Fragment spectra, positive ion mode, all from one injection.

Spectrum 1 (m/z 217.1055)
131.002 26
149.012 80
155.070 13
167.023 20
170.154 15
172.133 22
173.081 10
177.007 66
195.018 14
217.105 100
Best ion formula, uncertain: C9H14N4NaO+. A better scan would help confirm this. Much of the strong signal is not assigned to this ion. tR 57 s.

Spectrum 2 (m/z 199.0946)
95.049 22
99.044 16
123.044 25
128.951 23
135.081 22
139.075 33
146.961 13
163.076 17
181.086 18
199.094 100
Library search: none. Formula: undetermined. tR 50 s.

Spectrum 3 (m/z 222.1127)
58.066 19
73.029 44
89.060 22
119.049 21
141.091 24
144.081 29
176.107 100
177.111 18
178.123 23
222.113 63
Ion C12H16NO3+, likely [M+H]+ of C12H15NO3; structure open. tR 50 s.
Annotated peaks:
58.066 C3H8N+
73.029 C3H5O2+
119.049 C8H7O+
141.091 C8H13O2+
144.081 C10H10N+
176.107 C11H14NO+
178.123 C11H16NO+
222.113 C12H16NO3+ (precursor)

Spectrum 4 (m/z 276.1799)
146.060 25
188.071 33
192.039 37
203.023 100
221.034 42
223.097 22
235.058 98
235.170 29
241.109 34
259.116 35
Best ion formula, uncertain: C13H26NO5+. A better scan would help confirm this. Much of the strong signal is not assigned to this ion. tR 58 s.

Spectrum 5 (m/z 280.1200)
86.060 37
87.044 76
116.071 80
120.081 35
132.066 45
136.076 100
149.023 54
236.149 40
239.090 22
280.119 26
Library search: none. Formula candidates: C11H22NO5S+, score 0.78. The first would be C11H21NO5S as [M+H]+. Assuming C11H22NO5S+: peaks explained: 236.149 C10H22NO5+, 149.023 C8H5O3+, 136.076 C8H10NO+, 132.066 C5H10NO3+, 120.081 C8H10N+, 116.071 C5H10NO2+, 87.044 C4H7O2+, 86.060 C4H8NO+. tR 49 s.

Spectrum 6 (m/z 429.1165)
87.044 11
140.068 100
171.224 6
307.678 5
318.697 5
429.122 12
The ion is C17H26KO10+. This ion alone may not settle the call. Much of the strong signal is not assigned to this ion. tR 55 s.

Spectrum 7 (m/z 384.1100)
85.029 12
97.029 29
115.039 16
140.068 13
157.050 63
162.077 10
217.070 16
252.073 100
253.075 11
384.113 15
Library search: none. Formula: undetermined. By mass alone: 115.039 C5H7O3+, 85.029 C4H5O2+. tR 49 s.

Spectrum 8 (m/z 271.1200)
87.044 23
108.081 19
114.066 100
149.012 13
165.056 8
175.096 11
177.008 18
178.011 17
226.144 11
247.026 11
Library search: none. Formula candidates: C14H15N4O2+, score 0.08. By mass alone: 108.081 C7H10N+, 87.044 C4H7O2+. tR 52 s.

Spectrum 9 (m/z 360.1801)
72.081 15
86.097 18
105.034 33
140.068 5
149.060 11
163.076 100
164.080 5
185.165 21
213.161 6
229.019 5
Tentatively Di(propylene glycol) dibenzoate, CC(COCC(C)OC(=O)c1ccccc1)OC(=O)c1ccccc1 or a related isomer (C20H22O5, [M+NH4]+). tR 52 s.
Annotated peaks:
105.034 C7H5O+
149.060 C9H9O2+
163.076 C10H11O2+
Ranked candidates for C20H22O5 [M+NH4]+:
Di(propylene glycol) dibenzoate, CC(COCC(C)OC(=O)c1ccccc1)OC(=O)c1ccccc1 (0.28)
2-(2-benzoyloxypropoxy)propyl benzoate, CC(COC(=O)c1ccccc1)OCC(C)OC(=O)c1ccccc1 (0.13)
3-(3-benzoyloxypropoxy)propyl benzoate, O=C(OCCCOCCCOC(=O)c1ccccc1)c1ccccc1 (0.09)
2-(1-benzoyloxypropan-2-yloxy)propyl benzoate, CC(COC(=O)c1ccccc1)OC(C)COC(=O)c1ccccc1 (0.08)
something else (0.42)

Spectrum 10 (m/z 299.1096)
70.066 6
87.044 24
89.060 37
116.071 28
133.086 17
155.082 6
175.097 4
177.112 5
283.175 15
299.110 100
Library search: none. Formula: undetermined. By mass alone: 116.071 C5H10NO2+, 89.060 C4H9O2+, 87.044 C4H7O2+, 70.066 C4H8N+. Commonly read as 89.060 (polyethylene glycol unit), 70.066 (proline immonium), though other structures fit. tR 55 s.

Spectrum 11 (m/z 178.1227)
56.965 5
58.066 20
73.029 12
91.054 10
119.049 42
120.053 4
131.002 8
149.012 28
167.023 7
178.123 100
Tentatively trimethyl(phenacyl)azanium, C[N+](C)(C)CC(=O)c1ccccc1 or a related isomer (C11H16NO, [M]+). tR 62 s.
Annotated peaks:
58.066 C3H8N+
91.054 C7H7+
119.049 C8H7O+
178.123 C11H16NO+ (precursor)
Ranked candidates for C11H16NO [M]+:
trimethyl(phenacyl)azanium, C[N+](C)(C)CC(=O)c1ccccc1 (0.50)
something else (0.50)

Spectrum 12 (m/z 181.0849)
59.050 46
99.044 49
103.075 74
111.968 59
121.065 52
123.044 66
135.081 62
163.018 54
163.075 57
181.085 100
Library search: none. Formula candidates: C10H13O3+, score 0.75. The first would be C10H12O3 as [M+H]+. Assuming C10H13O3+: fragment formulas: 163.075 C10H11O2+, 135.081 C9H11O+, 123.044 C7H7O2+, 121.065 C8H9O+, 99.044 C5H7O2+, 59.050 C3H7O+. Mass differences fit H2O to 163.075, CH2O2 to 135.081, C2H4O2 to 121.065. tR 51 s.

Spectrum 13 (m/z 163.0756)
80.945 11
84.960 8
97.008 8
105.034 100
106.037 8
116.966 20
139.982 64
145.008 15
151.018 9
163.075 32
The ion is C10H11O2+. tR 55 s.

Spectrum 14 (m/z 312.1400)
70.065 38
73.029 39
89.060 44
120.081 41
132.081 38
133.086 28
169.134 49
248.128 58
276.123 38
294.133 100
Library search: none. Formula: undetermined. By mass alone: 132.081 C9H10N+, 120.081 C8H10N+, 89.060 C4H9O2+, 73.029 C3H5O2+, 70.065 C4H8N+. Commonly read as 120.081 (phenylalanine immonium), 89.060 (polyethylene glycol unit), 70.065 (proline immonium), though other structures fit. tR 56 s.

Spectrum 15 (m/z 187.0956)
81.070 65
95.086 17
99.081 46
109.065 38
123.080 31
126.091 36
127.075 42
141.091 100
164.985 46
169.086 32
The ion is C9H15O4+. A better scan would help confirm this. tR 52 s.
Annotated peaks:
81.070 C6H9+
95.086 C7H11+
99.081 C6H11O+
109.065 C7H9O+
123.080 C8H11O+
127.075 C7H11O2+
141.091 C8H13O2+
169.086 C9H13O3+

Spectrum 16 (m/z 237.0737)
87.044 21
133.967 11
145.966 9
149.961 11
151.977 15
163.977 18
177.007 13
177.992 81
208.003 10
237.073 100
Best ion formula, uncertain: C10H14NaO5+. A better scan would help confirm this. Much of the strong signal is not assigned to this ion. tR 55 s.

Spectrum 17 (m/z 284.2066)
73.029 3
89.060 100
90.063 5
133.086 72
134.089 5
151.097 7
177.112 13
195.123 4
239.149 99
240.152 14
Tentatively 3,6,9,12,15-Pentaoxaheptadecan-1-ol, CCOCCOCCOCCOCCOCCO (C12H26O6, [M+NH4]+). Likely class: Organooxygen compounds. tR 64 s.
Annotated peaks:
89.060 C4H9O2+
133.086 C6H13O3+
151.097 C6H15O4+
195.123 C8H19O5+
239.149 C10H23O6+
Ranked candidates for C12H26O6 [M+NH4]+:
3,6,9,12,15-Pentaoxaheptadecan-1-ol, CCOCCOCCOCCOCCOCCO (0.55)
something else (0.45)

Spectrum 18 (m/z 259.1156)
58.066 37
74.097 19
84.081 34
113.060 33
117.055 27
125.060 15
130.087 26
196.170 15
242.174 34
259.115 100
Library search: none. Formula: undetermined. By mass alone: 117.055 C5H9O3+, 84.081 C5H10N+, 74.097 C4H12N+, 58.066 C3H8N+. Commonly read as 84.081 (lysine or pipecolate immonium), though other structures fit. tR 60 s.

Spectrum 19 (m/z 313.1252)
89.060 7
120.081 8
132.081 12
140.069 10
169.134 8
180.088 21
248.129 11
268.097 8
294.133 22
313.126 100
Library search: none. Formula: undetermined. By mass alone: 120.081 C8H10N+, 89.060 C4H9O2+. Commonly read as 120.081 (phenylalanine immonium), 89.060 (polyethylene glycol unit), though other structures fit. tR 52 s.

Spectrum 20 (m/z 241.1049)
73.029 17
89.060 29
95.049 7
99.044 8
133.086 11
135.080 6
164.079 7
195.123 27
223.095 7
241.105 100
Ion C10H18NaO5+, likely [M+Na]+ of C10H18O5; structure open. A better scan would help confirm this. tR 60 s.
Annotated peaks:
73.029 C3H5O2+
89.060 C4H9O2+
95.049 C6H7O+
99.044 C5H7O2+
133.086 C6H13O3+
135.080 C9H11O+
223.095 C10H16NaO4+
241.105 C10H18NaO5+ (precursor)

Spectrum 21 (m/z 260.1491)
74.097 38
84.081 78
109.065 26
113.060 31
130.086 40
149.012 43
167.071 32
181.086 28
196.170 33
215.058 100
The ion is C12H22NO5+. A better scan would help confirm this. tR 57 s.
Annotated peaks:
74.097 C4H12N+
84.081 C5H10N+
109.065 C7H9O+
113.060 C6H9O2+
130.086 C6H12NO2+
167.071 C9H11O3+
181.086 C10H13O3+

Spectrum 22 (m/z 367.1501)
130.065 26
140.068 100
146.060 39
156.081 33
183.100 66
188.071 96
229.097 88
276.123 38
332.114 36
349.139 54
The ion is C17H23N2O7+. tR 58 s.
Annotated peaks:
130.065 C9H8N+
146.060 C9H8NO+
156.081 C11H10N+
188.071 C11H10NO2+
229.097 C13H13N2O2+
276.123 C15H18NO4+
332.114 C17H18NO6+
349.139 C17H21N2O6+

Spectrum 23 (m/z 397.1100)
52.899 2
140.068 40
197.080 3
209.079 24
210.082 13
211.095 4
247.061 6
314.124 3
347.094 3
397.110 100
Best ion formula, uncertain: C16H22NaO10+. A better scan would help confirm this. tR 55 s.

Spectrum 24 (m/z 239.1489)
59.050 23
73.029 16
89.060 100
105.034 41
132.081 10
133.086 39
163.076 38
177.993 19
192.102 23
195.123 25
Likely pentaethylene glycol, OCCOCCOCCOCCOCCO or a close isomer (C10H22O6, [M+H]+). tR 61 s.
Annotated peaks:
59.050 C3H7O+
73.029 C3H5O2+
89.060 C4H9O2+
105.034 C7H5O+
133.086 C6H13O3+
195.123 C8H19O5+
Ranked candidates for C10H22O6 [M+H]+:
pentaethylene glycol, OCCOCCOCCOCCOCCO (0.44)
something else (0.56)

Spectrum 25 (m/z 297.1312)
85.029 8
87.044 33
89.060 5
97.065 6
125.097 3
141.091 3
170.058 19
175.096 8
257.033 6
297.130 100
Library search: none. Formula: undetermined. By mass alone: 125.097 C8H13O+, 89.060 C4H9O2+, 87.044 C4H7O2+, 85.029 C4H5O2+. Commonly read as 89.060 (polyethylene glycol unit), though other structures fit. tR 64 s.

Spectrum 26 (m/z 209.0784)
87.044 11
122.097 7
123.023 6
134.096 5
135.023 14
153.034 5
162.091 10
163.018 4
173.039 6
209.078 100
Best ion formula, uncertain: C9H14NaO4+. tR 50 s.

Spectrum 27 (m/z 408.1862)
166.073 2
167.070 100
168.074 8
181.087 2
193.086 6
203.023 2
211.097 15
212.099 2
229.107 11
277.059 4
Tentatively COc1cc(CC(O)CO)cc(OC)c1OC1OC(CO)C(O)C(O)C1O or a related isomer (C17H26O10, [M+NH4]+). tR 54 s.
Annotated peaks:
167.070 C9H11O3+
193.086 C11H13O3+
211.097 C11H15O4+
229.107 C11H17O5+
Ranked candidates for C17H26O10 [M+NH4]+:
COc1cc(CC(O)CO)cc(OC)c1OC1OC(CO)C(O)C(O)C1O (0.53)
Todatriol glucoside, COc1cc(CC(O)COC2OC(CO)C(O)C(O)C2O)cc(O)c1OC (0.10)
COc1cc(CC(O)COC2OC(CO)C(O)C(O)C2O)cc(OC)c1O (0.06)
something else (0.31)

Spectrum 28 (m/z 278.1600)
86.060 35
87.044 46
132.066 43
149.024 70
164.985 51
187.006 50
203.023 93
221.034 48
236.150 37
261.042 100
Best ion formula, uncertain: C12H24NO6+. Much of the strong signal is not assigned to this ion. tR 52 s.

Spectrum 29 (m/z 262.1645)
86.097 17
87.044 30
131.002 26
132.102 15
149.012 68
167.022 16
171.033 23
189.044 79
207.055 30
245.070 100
The ion is C12H24NO5+. A better scan would help confirm this. Much of the strong signal is not assigned to this ion. tR 53 s.

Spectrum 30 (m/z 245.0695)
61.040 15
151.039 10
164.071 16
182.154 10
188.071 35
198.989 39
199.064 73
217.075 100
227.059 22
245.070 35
Likely metal adduct ion. tR 60 s.

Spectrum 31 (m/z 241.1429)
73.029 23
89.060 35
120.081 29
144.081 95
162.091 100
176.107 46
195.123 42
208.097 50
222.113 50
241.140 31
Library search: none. Formula: undetermined. By mass alone: 144.081 C10H10N+, 120.081 C8H10N+, 89.060 C4H9O2+, 73.029 C3H5O2+. Commonly read as 120.081 (phenylalanine immonium), 89.060 (polyethylene glycol unit), though other structures fit. tR 54 s.

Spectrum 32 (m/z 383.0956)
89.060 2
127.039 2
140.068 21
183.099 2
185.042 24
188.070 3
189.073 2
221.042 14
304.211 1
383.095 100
Likely COc1cc(C(=O)OC2OC(CO)C(O)C(O)C2O)cc(O)c1OC or a close isomer (C15H20O10, [M+Na]+). tR 66 s.
Annotated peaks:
89.060 C4H9O2+
127.039 C6H7O3+
183.099 C8H16NaO3+
185.042 C6H10NaO5+
189.073 C6H14NaO5+
221.042 C9H10NaO5+
383.095 C15H20NaO10+ (precursor)
Ranked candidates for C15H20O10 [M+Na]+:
Benzoic acid + 1O, 2MeO, O-Hex, COc1cc(C(=O)OC2OC(CO)C(O)C(O)C2O)cc(OC)c1O (0.11)
Glucosyringic acid, COc1cc(C(=O)O)cc(OC)c1OC1OC(CO)C(O)C(O)C1O (0.10)
COc1cc(C(=O)OC2OC(CO)C(O)C(O)C2O)cc(O)c1OC (0.06)
something else (0.73)

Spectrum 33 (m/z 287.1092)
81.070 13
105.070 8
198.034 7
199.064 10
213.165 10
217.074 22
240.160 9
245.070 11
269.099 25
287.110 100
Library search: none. Formula: undetermined. Mass differences fit H2O to 269.099. By mass alone: 105.070 C8H9+, 81.070 C6H9+. tR 59 s.

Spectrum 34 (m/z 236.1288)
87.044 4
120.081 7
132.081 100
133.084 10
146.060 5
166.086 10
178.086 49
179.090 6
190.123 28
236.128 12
Likely 2-(3-oxobutylamino)-3-phenylpropanoic acid, CC(=O)CCNC(Cc1ccccc1)C(=O)O (C13H17NO3, [M+H]+). Likely class: Carboxylic acids and derivatives. tR 66 s.
Annotated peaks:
87.044 C4H7O2+
120.081 C8H10N+ phenylalanine immonium
132.081 C9H10N+
146.060 C9H8NO+
166.086 C9H12NO2+ (piece *NC(Cc1ccccc1)C(=O)O)
178.086 C10H12NO2+ (piece *CNC(Cc1ccccc1)C(=O)O)
190.123 C12H16NO+
236.128 C13H18NO3+ (precursor)
Ranked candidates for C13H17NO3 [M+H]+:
2-(3-oxobutylamino)-3-phenylpropanoic acid, CC(=O)CCNC(Cc1ccccc1)C(=O)O (0.72)
2-amino-3-[4-(3-oxobutyl)phenyl]propanoic acid, CC(=O)CCc1ccc(CC(N)C(=O)O)cc1 (0.04)
something else (0.24)

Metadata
Organism or sample type: Homo sapiens
Acquired on: Q Exactive
Time: day 3
Method: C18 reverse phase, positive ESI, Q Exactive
Extract: ethanol-water (9:1)
Material: feces
Tags: SEED, untargeted metabolomics, fecal
Accession: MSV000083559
